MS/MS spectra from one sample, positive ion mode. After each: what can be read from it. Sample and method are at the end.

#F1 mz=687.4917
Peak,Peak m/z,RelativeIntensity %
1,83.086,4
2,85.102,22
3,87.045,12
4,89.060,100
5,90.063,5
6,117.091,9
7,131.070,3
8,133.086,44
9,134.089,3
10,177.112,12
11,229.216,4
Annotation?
[M+H]+ of C34H70O13; a weak lead is CCCCCCCCCCOCCOCCOCCOCCOCCOCCOCCOCCOCCOCCOCCOCCO or something close to it. Confidence 0.69. Observed at 5.2 min.
Ranked candidates for C34H70O13 [M+H]+: CCCCCCCCCCOCCOCCOCCOCCOCCOCCOCCOCCOCCOCCOCCOCCO: 69%; something else: 31%
Fragment ions: 85.102 C6H13+; 87.045 C4H7O2+; 89.060 C4H9O2+; 117.091 C6H13O2+; 133.086 C6H13O3+; 177.112 C8H17O4+

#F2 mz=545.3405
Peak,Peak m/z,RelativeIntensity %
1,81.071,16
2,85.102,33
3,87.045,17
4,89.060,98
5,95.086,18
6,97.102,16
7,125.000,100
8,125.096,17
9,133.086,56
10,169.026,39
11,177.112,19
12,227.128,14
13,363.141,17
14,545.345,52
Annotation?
Small ions: 133.086 C6H13O3+, 125.096 C8H13O+, 97.102 C7H13+, 95.086 C7H11+, 89.060 C4H9O2+, 87.045 C4H7O2+, 85.102 C6H13+, 81.071 C6H9+. Often a marker: 133.086 (polyethylene glycol unit), 89.060 (polyethylene glycol unit); isomers are possible. No confident formula. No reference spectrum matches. Observed at 5.2 min.

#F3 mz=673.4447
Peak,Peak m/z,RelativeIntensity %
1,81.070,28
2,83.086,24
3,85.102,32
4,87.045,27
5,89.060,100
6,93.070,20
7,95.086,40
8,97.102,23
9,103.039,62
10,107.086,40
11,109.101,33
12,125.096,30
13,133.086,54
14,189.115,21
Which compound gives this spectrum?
Small ions: 133.086 C6H13O3+, 125.096 C8H13O+, 109.101 C8H13+, 107.086 C8H11+, 103.039 C4H7O3+, 97.102 C7H13+, 95.086 C7H11+, 93.070 C7H9+, 89.060 C4H9O2+, 87.045 C4H7O2+, 85.102 C6H13+, 83.086 C6H11+, 81.070 C6H9+. Often a marker: 133.086 (polyethylene glycol unit), 89.060 (polyethylene glycol unit); isomers are possible. No confident formula. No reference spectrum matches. Observed at 5.2 min.

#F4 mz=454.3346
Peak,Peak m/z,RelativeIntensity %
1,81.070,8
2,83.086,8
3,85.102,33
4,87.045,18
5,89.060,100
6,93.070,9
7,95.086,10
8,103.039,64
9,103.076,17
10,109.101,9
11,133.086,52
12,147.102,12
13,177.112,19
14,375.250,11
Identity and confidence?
[M+NH4]+ of C22H44O8; a weak lead is CCCCCCCCCCOCCOCCOCCOCCOCCOCC(=O)O or something close to it. Confidence 0.56. Observed at 5.3 min.
Ranked candidates for C22H44O8 [M+NH4]+: CCCCCCCCCCOCCOCCOCCOCCOCCOCC(=O)O: 56%; something else: 44%
Fragment ions: 81.070 C6H9+; 83.086 C6H11+; 85.102 C6H13+; 87.045 C4H7O2+; 89.060 C4H9O2+; 93.070 C7H9+; 95.086 C7H11+; 103.039 C4H7O3+; 103.076 C5H11O2+; 109.101 C8H13+; 133.086 C6H13O3+; 147.102 C7H15O3+; 177.112 C8H17O4+

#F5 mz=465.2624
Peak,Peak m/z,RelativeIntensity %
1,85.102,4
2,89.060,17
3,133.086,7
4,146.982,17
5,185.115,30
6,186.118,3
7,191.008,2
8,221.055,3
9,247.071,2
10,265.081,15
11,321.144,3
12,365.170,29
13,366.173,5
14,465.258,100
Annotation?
Small ions: 133.086 C6H13O3+, 89.060 C4H9O2+, 85.102 C6H13+. Often a marker: 133.086 (polyethylene glycol unit), 89.060 (polyethylene glycol unit); isomers are possible. No confident formula. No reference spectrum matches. Observed at 5.3 min.

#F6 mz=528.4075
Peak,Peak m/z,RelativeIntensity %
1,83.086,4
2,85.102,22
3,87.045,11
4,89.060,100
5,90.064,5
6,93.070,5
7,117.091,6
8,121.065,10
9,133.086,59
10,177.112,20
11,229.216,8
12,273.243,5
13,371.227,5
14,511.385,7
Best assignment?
[M+NH4]+ of C26H54O9; a weak lead is CCCCCCCCCCOCCOCCOCCOCCOCCOCCOCCOCCO or something close to it. Confidence 0.51. Observed at 5.3 min.
Ranked candidates for C26H54O9 [M+NH4]+: CCCCCCCCCCOCCOCCOCCOCCOCCOCCOCCOCCO: 47%; CC(C)CCCCCCCOCCOCCOCCOCCOCCOCCOCCOCCO: 8%; CCCCCC(CCC)COCCOCCOCCOCCOCCOCCOCCOCCO: 4%; something else: 41%
Fragment ions: 83.086 C6H11+; 85.102 C6H13+; 87.045 C4H7O2+; 89.060 C4H9O2+; 93.070 C7H9+; 117.091 C6H13O2+; 121.065 C8H9O+; 133.086 C6H13O3+; 177.112 C8H17O4+; 229.216 C14H29O2+; 273.243 C16H33O3+; 371.227 C16H35O9+; 511.385 C26H55O9+ loss of NH3

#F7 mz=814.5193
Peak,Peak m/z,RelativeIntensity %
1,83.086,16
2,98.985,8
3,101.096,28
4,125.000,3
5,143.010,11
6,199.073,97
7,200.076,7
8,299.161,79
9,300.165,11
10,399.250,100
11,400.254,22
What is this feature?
[2M+NH4]+ of C18H39O7P, probably Tri(butoxyethyl)phosphate, CCCCOCCOP(=O)(OCCOCCCC)OCCOCCCC. Likely class: Organic phosphoric acids and derivatives. Another ion of the same compound would help confirm this. Confidence 0.84. Observed at 5.3 min.
Fragment ions: 83.086 C6H11+; 98.985 H4O4P+; 101.096 C6H13O+; 143.010 C2H8O5P+; 199.073 C6H16O5P+; 299.161 C12H28O6P+; 399.250 C18H40O7P+

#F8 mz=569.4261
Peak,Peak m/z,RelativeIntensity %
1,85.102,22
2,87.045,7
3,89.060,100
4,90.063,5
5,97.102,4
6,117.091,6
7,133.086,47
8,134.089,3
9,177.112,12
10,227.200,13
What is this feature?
[M+H]+ of C29H60O10; a weak lead is CCCCCCCCCCCOCCOCCOCCOCCOCCOCCOCCOCCOCCO or something close to it. Confidence 0.50. Observed at 5.4 min.
Ranked candidates for C29H60O10 [M+H]+: CCCCCCCCCCCOCCOCCOCCOCCOCCOCCOCCOCCOCCO: 50%; something else: 50%
Fragment ions: 85.102 C6H13+; 87.045 C4H7O2+; 89.060 C4H9O2+; 117.091 C6H13O2+; 133.086 C6H13O3+; 177.112 C8H17O4+; 227.200 C14H27O2+

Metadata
Listed for the study as a whole: Homo sapiens, environmental samples
Instrument: Orbitrap (Q-Exactive)
Study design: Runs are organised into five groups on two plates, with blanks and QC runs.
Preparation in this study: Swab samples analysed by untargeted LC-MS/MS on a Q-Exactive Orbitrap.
Run details: material: swab
Repository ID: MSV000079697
